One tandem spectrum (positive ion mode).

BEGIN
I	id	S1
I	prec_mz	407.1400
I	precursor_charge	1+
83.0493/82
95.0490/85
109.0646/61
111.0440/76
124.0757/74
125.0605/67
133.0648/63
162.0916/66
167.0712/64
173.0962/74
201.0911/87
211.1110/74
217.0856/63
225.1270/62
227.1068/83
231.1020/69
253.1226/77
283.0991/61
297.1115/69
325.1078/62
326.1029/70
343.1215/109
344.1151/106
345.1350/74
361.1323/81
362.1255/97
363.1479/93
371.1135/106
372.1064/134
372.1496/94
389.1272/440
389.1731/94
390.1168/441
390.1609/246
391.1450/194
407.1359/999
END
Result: By mass alone: 125.0605 C7H9O2+. No formula scored well. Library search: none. Observed at 3.1 min.

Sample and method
Source given for the study: environmental samples
Acquired on: Q Exactive
Study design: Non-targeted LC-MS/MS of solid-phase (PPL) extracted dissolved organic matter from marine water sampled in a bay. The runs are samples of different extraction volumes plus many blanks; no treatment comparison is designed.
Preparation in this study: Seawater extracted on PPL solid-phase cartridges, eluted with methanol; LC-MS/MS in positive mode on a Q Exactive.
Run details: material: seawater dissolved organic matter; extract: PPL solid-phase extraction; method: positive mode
Project: Marine DOM Hawaii K-Bay Survey
